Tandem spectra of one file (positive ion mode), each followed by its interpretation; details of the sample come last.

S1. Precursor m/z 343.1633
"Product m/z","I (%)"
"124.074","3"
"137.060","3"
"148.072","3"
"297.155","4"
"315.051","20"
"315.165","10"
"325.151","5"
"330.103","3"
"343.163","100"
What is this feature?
Tentative composition C17H24N2NaO4+. This scan alone may not settle the call. RT = 4.5 min

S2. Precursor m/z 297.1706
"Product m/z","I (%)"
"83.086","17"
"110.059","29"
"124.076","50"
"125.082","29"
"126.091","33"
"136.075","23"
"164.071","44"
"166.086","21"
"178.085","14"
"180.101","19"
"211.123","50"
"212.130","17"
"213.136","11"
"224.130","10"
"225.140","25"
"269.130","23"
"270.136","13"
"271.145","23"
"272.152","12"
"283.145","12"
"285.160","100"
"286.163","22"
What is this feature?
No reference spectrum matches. No confident formula. Low-mass fragments fit 125.082 C5H9N4+, 124.076 C7H10NO+. RT = 4.7 min

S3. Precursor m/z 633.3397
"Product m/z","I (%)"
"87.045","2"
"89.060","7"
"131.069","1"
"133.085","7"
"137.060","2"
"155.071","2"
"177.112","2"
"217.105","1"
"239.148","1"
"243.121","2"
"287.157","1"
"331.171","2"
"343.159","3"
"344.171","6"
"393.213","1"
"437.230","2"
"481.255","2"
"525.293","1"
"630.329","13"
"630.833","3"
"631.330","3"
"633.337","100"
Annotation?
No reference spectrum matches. No confident formula. Low-mass fragments fit 155.071 C8H11O3+, 137.060 C8H9O2+, 89.060 C4H9O2+, 87.045 C4H7O2+. Possible markers: 89.060 (polyethylene glycol unit). RT = 4.4 min

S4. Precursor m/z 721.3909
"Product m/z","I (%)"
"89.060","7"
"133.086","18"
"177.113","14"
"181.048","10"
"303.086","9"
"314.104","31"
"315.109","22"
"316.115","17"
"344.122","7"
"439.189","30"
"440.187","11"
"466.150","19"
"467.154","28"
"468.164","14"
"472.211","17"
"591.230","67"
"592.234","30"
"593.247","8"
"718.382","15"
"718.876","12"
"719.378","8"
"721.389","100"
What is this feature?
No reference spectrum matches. No confident formula. Low-mass fragments fit 133.086 C6H13O3+, 89.060 C4H9O2+. Possible markers: 133.086 (polyethylene glycol unit). RT = 4.6 min

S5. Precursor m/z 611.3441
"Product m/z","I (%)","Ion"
"180.102","100","C10H14NO2+"
"181.105","14",""
"303.170","18",""
"304.175","5",""
"486.257","4",""
What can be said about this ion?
Ion C33H47N4O7+, likely [M+H]+ of C33H46N4O7; structure open. RT = 5.2 min

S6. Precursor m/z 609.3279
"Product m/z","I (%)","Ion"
"148.076","30","C9H10NO+"
"150.092","9","C9H12NO+"
"166.086","100","C9H12NO2+"
"167.090","8",""
"168.103","29","C9H14NO2+"
"180.103","10","C10H14NO2+"
"273.161","20","C16H21N2O2+"
"274.164","6",""
"275.176","10","C16H23N2O2+"
"291.171","30","C16H23N2O3+"
"292.173","6",""
"293.187","16","C16H25N2O3+"
"301.153","6",""
"303.168","7",""
Which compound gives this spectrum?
Ion C33H45N4O7+, likely [M+H]+ of C33H44N4O7; structure open. Likely class: Tetrapyrroles and derivatives. RT = 5.3 min.
Ranked candidates for C33H44N4O7 [M+H]+: 10% CCC1=C(C)C(Cc2[nH]c(Cc3[nH]c(CC4NC(=O)C(C)=C4CCO)c(C)c3CCC(=O)O)c(CCC(=O)O)c2C)NC1=O | 90% something else

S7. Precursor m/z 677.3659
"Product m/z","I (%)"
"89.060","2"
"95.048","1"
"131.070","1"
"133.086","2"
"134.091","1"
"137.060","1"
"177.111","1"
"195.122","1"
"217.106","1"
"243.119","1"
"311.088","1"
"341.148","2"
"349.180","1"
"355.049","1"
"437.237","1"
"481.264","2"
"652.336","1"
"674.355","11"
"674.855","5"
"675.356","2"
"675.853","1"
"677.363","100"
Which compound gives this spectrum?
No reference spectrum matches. No confident formula. Low-mass fragments fit 137.060 C8H9O2+, 133.086 C6H13O3+, 131.070 C6H11O3+, 89.060 C4H9O2+. Possible markers: 133.086 (polyethylene glycol unit), 89.060 (polyethylene glycol unit). RT = 4.5 min

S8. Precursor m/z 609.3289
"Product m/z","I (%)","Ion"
"124.077","7","C7H10NO+"
"180.102","100","C10H14NO2+"
"181.107","11",""
"301.154","5",""
"303.171","51","C17H23N2O3+"
"304.174","12",""
"358.190","5",""
"484.246","5",""
Annotation?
Ion C33H45N4O7+, likely [M+H]+ of C33H44N4O7; structure open. RT = 5.0 min.
Ranked candidates for C33H44N4O7 [M+H]+: 30% CCC1=C(C)C(Cc2[nH]c(Cc3[nH]c(CC4NC(=O)C(C)=C4CCO)c(C)c3CCC(=O)O)c(CCC(=O)O)c2C)NC1=O | 4% CC=C1C(=O)NC(Cc2[nH]c(Cc3[nH]c(=CC4NC(=O)C(C)C4CC)c(=CO)c3CCC(=O)O)c(CCC(=O)O)c2C)C1C | 4% CCC1C(=O)NC(Cc2[nH]c(Cc3[nH]c(C=C4NC(=O)C(C)C4CC)c(C)c3CCC(=O)O)c(CCC(=O)O)c2C)C1=CO | 62% something else

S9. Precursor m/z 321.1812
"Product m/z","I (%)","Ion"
"83.087","10","C6H11+"
"108.081","100","C7H10N+"
"121.090","5",""
"122.095","5",""
"126.092","24","C7H12NO+"
"134.059","5","C8H8NO+"
"134.097","5","C9H12N+"
"136.075","92","C8H10NO+"
"148.076","17","C9H10NO+"
"150.092","92","C9H12NO+"
"151.094","21",""
"166.086","8","C9H12NO2+"
"167.070","4","C9H11O3+"
"168.102","69","C9H14NO2+"
"169.105","7",""
"178.087","46","C10H12NO2+"
"196.097","32","C10H14NO3+"
"233.163","9",""
"257.167","6",""
"261.164","10",""
"275.175","8","C16H23N2O2+"
"285.163","6",""
Annotation?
Ion C17H25N2O4+, likely [M+H]+ of C17H24N2O4; structure open. RT = 4.6 min

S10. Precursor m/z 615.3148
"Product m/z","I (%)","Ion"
"190.084","6","C9H13NNaO2+"
"202.084","23","C10H13NNaO2+"
"313.153","15","C16H22N2NaO3+"
"315.166","7","C13H23N4O5+"
"321.162","8",""
"322.165","6","C17H24NO5+"
"325.154","21","C19H21N2O3+"
"326.155","5",""
"327.167","6","C14H23N4O5+"
"343.166","8","C19H23N2O4+"
"344.173","8","C20H23N3NaO+"
"365.149","54","C19H22N2NaO4+"
"366.154","37",""
"367.160","14",""
"446.241","7","C25H33N3NaO3+"
"490.231","43","C26H33N3NaO5+"
"491.237","40",""
"492.244","25",""
"493.250","6",""
"593.333","6",""
"613.300","27",""
"615.314","100","C33H44N4NaO6+ precursor"
Which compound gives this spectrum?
Tentatively Urobilinogen, CCC1=C(C)C(Cc2[nH]c(Cc3[nH]c(CC4NC(=O)C(C)=C4CC)c(C)c3CCC(=O)O)c(CCC(=O)O)c2C)NC1=O (C33H44N4O6, [M+Na]+). RT = 4.7 min.
Ranked candidates for C33H44N4O6 [M+Na]+: 62% Urobilinogen, CCC1=C(C)C(Cc2[nH]c(Cc3[nH]c(CC4NC(=O)C(C)=C4CC)c(C)c3CCC(=O)O)c(CCC(=O)O)c2C)NC1=O | 5% CCC1=C(C)C(Cc2[nH]c(Cc3[nH]c(CC4NC(=O)C(CC)=C4C)c(C)c3CCC(=O)O)c(CCC(=O)O)c2C)NC1=O | 33% something else

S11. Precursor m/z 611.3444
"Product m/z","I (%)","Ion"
"180.102","100","C10H14NO2+"
"181.106","11",""
"303.171","14","C17H23N2O3+"
"305.187","4","C17H25N2O3+"
Identity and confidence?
Tentative composition C33H47N4O7+. RT = 5.1 min

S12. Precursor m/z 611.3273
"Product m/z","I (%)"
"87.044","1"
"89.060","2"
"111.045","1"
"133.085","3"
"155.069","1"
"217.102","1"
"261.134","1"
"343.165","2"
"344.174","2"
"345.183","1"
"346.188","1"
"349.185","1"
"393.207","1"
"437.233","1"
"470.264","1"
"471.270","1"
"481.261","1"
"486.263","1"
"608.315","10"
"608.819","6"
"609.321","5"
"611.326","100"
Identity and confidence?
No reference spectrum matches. No confident formula. Low-mass fragments fit 89.060 C4H9O2+. Possible markers: 89.060 (polyethylene glycol unit). RT = 4.3 min

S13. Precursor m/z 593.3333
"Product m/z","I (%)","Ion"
"343.166","74","C19H23N2O4+"
"344.173","100","C19H24N2O4+•"
"345.177","21",""
"468.250","21","C26H34N3O5+"
"469.256","17",""
"470.261","5",""
"591.318","7",""
"593.333","32","C33H45N4O6+ precursor"
What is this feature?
Ion C33H45N4O6+, likely [M+H]+ of C33H44N4O6; structure open. Likely class: Tetrapyrroles and derivatives. RT = 4.7 min.
Ranked candidates for C33H44N4O6 [M+H]+: 12% CCC1=C(C)C(=O)NC1CC1=NC(=Cc2[nH]c(CC3NC(=O)C(CC)C3C)c(C)c2CCC(=O)O)C(CCC(=O)O)=C1C (in silico) | 4% CCC=C(C)C(Cc1[nH]c(C=C2N=C(CC3NC(=O)C(C)=C3CC)C(C)=C2CCC(=O)O)c(CCC(=O)O)c1C)NC=O | 84% something else

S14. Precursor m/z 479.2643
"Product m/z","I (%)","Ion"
"99.044","76","C5H7O2+"
"159.118","29","C12H15+"
"171.118","24","C13H15+"
"183.117","26","C14H15+"
"189.128","24","C13H17O+"
"197.132","32",""
"201.129","26",""
"205.123","22","C13H17O2+"
"207.137","31",""
"225.127","33","C16H17O+"
"241.159","24","C17H21O+"
"247.170","100","C16H23O2+"
"309.185","24",""
"323.165","23",""
"365.210","25",""
"379.227","22","C25H31O3+"
"383.221","26",""
"397.239","22","C25H33O4+"
"407.223","37","C26H31O4+"
"425.234","45","C26H33O5+"
"433.259","29","C25H37O6+"
"461.253","40","C26H37O7+"
What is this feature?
Ion C26H39O8+, likely [M+H]+ of C26H38O8; structure open. RT = 4.8 min.
Ranked candidates for C26H38O8 [M+H]+: 18% C=C1CC2C(C)(CCC(=O)O)C(C(C)(C)O)CCC2(C)C2C(=O)OC(C)(C(=O)OC)C(=O)C12C | 4% C=C1CC2C(C)(CCC(=O)O)C(C(C)(C)O)CCC2(C)C2(C(=O)OC)C(=O)C(C)(O)C(=O)C12C | 78% something else

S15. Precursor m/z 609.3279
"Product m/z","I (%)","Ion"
"124.076","6","C7H10NO+"
"180.102","100","C10H14NO2+"
"181.105","12",""
"182.082","6","C9H12NO3+"
"303.171","47","C17H23N2O3+"
"304.174","7",""
Best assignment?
Ion C33H45N4O7+, likely [M+H]+ of C33H44N4O7; structure open. RT = 5.0 min.
Ranked candidates for C33H44N4O7 [M+H]+: 30% CCC1=C(C)C(Cc2[nH]c(Cc3[nH]c(CC4NC(=O)C(C)=C4CCO)c(C)c3CCC(=O)O)c(CCC(=O)O)c2C)NC1=O | 4% CC=C1C(=O)NC(Cc2[nH]c(Cc3[nH]c(=CC4NC(=O)C(C)C4CC)c(=CO)c3CCC(=O)O)c(CCC(=O)O)c2C)C1C | 4% CCC1C(=O)NC(Cc2[nH]c(Cc3[nH]c(C=C4NC(=O)C(C)C4CC)c(C)c3CCC(=O)O)c(CCC(=O)O)c2C)C1=CO | 62% something else

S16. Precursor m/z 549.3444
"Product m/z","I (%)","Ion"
"299.176","89","C18H23N2O2+"
"300.183","100","C18H24N2O2+•"
"301.186","26",""
"424.259","12","C25H34N3O3+"
"425.266","17","C25H35N3O3+•"
"426.269","5",""
"547.322","6",""
"549.343","29","C32H45N4O4+ precursor"
What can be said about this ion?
Ion C32H45N4O4+, likely [M+H]+ of C32H44N4O4; structure open. This scan alone may not settle the call. RT = 5.2 min

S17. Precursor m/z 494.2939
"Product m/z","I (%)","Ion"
"396.326","51","C27H42NO+"
"397.328","21",""
"414.337","100","C27H44NO2+"
"415.341","30",""
"494.294","13","C27H44NO5S+ precursor"
What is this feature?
Ion C27H44NO5S+, likely [M+H]+ of C27H43NO5S; structure open. RT = 4.8 min

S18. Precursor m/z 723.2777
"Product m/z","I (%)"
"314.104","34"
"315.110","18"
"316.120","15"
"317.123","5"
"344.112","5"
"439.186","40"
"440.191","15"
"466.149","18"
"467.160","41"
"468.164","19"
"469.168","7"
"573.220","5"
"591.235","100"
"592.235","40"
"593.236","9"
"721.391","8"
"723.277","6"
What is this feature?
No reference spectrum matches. Tentative formulas, best first: C38H47N2O8S2+ (score 0.14, explains 94%). Precursor loses C5H8O4 to 591.235. RT = 4.6 min

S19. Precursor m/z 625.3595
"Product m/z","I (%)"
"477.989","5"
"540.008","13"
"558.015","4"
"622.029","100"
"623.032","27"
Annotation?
Tentative composition C34H49N4O7+. This scan alone may not settle the call. Some main peaks are unassigned, so the spectrum may be mixed. RT = 4.8 min

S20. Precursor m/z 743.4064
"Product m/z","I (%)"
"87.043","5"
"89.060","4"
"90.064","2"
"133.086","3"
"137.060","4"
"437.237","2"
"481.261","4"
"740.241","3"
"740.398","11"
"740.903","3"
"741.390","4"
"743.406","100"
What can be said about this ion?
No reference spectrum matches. No confident formula. Low-mass fragments fit 137.060 C8H9O2+, 133.086 C6H13O3+. Possible markers: 133.086 (polyethylene glycol unit). RT = 4.6 min

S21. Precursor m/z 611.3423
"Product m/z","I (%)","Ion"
"124.074","7",""
"180.102","100","C10H14NO2+"
"181.105","13",""
"182.082","6",""
"303.170","48","C17H23N2O3+"
"304.174","7",""
"484.243","5",""
"486.256","7",""
Which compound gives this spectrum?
Ion C33H47N4O7+, likely [M+H]+ of C33H46N4O7; structure open. RT = 5.1 min

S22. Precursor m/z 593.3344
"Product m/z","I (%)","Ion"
"279.090","9",""
"299.173","5",""
"300.184","6",""
"343.166","100","C19H23N2O4+"
"344.172","66",""
"345.178","33",""
"346.182","6",""
"466.235","10","C26H32N3O5+"
"467.240","6",""
"468.249","11","C26H34N3O5+"
"469.254","14",""
"470.267","40",""
"471.268","8",""
"591.318","23",""
"593.331","24","C33H45N4O6+ precursor"
Best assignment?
Ion C33H45N4O6+, likely [M+H]+ of C33H44N4O6; structure open. RT = 4.8 min.
Ranked candidates for C33H44N4O6 [M+H]+: 12% CCC1=C(C)C(=O)NC1CC1=NC(=Cc2[nH]c(CC3NC(=O)C(CC)C3C)c(C)c2CCC(=O)O)C(CCC(=O)O)=C1C (in silico) | 4% CCC=C(C)C(Cc1[nH]c(C=C2N=C(CC3NC(=O)C(C)=C3CC)C(C)=C2CCC(=O)O)c(CCC(=O)O)c1C)NC=O | 84% something else

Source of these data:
Species: Homo sapiens
Mass spectrometer: maXis
Preparation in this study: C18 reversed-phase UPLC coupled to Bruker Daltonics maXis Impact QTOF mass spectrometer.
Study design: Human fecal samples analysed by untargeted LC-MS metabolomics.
Method: C18 reversed-phase UPLC, Bruker maXis Impact QTOF
Material: feces
Project: ONR - Human- QTOF
Tags: human, fecal
Repository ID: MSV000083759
